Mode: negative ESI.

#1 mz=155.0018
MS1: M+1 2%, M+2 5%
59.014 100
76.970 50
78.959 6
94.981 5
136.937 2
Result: Likely inorganic or metal-containing ion. A better scan would help confirm this. Retention time: 9.0 min. Energy setting: 77.

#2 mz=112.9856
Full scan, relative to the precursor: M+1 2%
68.996 100 CF3- loss of CO2
112.986 13 C2F3O2- precursor
Result: [M-H]- of C2HF3O2, probably Trifluoroacetic acid, O=C(O)C(F)(F)F. Class: Carboxylic acids and derivatives. Retention time: 9.0 min. Energy setting: 77.
Chance of each structure for C2HF3O2 [M-H]-: 82% Trifluoroacetic acid, O=C(O)C(F)(F)F; 18% other

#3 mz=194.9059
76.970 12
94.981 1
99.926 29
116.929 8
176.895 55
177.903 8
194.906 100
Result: Likely inorganic or metal-containing ion. Retention time: 9.0 min. Energy setting: 77.

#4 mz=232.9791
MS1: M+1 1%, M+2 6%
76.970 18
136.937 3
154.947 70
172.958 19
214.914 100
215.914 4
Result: Likely inorganic or metal-containing ion. Retention time: 9.0 min. Energy setting: 77.

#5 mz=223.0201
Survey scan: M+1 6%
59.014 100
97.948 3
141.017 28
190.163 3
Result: Reads as salt cluster ion (C6H9O6Na2-). A better scan would help confirm this. Retention time: 9.0 min. Energy setting: 77.

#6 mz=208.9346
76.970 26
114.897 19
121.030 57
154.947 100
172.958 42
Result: Likely inorganic or metal-containing ion. Retention time: 9.0 min. Energy setting: 77.

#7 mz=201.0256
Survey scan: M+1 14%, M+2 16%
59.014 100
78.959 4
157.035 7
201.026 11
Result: Formula candidates: C5H13O4S2- (score 0.08, explains 58%). Retention time: 9.0 min. Energy setting: 77.

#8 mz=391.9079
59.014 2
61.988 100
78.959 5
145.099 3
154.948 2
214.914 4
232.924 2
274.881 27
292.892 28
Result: Likely inorganic or metal-containing ion. Retention time: 9.0 min. Energy setting: 77.

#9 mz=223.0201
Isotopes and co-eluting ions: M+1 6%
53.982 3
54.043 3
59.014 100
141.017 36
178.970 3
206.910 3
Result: Reads as salt cluster ion (C6H9O6Na2-). Retention time: 8.9 min. Energy setting: 77.

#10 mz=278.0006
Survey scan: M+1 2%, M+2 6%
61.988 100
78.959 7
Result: Formula candidates: C7H9N3O5PS- (score 0.58, explains 73%). Retention time: 9.0 min. Energy setting: 77.

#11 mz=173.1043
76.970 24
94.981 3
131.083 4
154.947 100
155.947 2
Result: Best ion formula, uncertain: C6H13N4O2-. A better scan would help confirm this. Much of the strong signal is not assigned to this ion. The spectrum may be mixed. Retention time: 8.9 min. Energy setting: 77.

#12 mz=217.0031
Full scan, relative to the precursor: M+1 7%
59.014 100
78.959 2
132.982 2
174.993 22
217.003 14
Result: Losses from the precursor: C2H2O to 174.993. Small ions: 59.014 C2H3O2-. Formula candidates: C4H11O6P2- (score 0.25, explains 64%). Retention time: 9.0 min. Energy setting: 77.

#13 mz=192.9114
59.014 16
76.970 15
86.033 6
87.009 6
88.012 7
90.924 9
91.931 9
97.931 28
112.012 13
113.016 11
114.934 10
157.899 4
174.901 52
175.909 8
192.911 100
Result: Likely inorganic or metal-containing ion. Retention time: 9.0 min. Energy setting: 77.

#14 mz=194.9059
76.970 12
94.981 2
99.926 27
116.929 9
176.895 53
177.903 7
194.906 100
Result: Likely inorganic or metal-containing ion. Retention time: 8.9 min. Energy setting: 77.

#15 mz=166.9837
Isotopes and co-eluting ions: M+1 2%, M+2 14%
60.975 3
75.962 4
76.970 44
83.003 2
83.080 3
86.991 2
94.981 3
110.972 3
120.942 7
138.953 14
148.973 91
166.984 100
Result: Likely inorganic or metal-containing ion. Retention time: 8.9 min. Energy setting: 77.

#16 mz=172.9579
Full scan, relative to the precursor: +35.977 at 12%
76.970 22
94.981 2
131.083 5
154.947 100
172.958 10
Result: Likely inorganic or metal-containing ion. Retention time: 9.0 min. Energy setting: 77.

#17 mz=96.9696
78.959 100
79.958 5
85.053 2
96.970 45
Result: Likely inorganic or metal-containing ion. Retention time: 9.0 min. Energy setting: 77.

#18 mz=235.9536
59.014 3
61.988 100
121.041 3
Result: Formula candidates: C5H3ClN3O4S- (score 0.09, explains 73%). Retention time: 9.0 min. Energy setting: 77.

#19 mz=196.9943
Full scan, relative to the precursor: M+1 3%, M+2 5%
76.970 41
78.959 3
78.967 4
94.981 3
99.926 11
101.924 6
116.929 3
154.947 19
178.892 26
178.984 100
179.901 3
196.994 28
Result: Likely inorganic or metal-containing ion. Retention time: 9.0 min. Energy setting: 77.

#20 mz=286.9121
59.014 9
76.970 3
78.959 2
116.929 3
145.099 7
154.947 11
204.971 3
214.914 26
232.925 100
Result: Likely inorganic or metal-containing ion. A better scan would help confirm this. Retention time: 9.0 min. Energy setting: 77.

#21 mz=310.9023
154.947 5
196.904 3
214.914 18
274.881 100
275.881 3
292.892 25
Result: Likely inorganic or metal-containing ion. Retention time: 9.0 min. Energy setting: 77.

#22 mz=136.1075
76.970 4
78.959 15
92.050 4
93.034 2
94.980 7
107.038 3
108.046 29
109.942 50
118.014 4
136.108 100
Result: No confident match or formula. Retention time: 9.0 min. Energy setting: 77.

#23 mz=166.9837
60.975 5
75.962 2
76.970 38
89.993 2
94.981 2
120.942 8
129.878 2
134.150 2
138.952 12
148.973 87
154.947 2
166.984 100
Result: Likely inorganic or metal-containing ion. Retention time: 9.0 min. Energy setting: 77.

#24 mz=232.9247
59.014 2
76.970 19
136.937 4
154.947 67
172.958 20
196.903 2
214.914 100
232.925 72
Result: Likely inorganic or metal-containing ion. The spectrum may be mixed. Retention time: 9.0 min. Energy setting: 77.

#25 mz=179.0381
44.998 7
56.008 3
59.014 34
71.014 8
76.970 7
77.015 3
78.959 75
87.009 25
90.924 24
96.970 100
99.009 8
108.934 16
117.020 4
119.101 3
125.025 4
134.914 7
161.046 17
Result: Small ions: 87.009 C3H3O3-, 71.014 C3H3O2-, 59.014 C2H3O2-. The spectrum may be mixed. Retention time: 9.0 min. Energy setting: 77.

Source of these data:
Sample origin: Mus musculus
Acquired on: Thermo orbitrap exploris 240
Treatment: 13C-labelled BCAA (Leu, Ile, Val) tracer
Material: differentiated brown adipocytes
Time: 6 h
Genotype: control (empty vector)
Sample: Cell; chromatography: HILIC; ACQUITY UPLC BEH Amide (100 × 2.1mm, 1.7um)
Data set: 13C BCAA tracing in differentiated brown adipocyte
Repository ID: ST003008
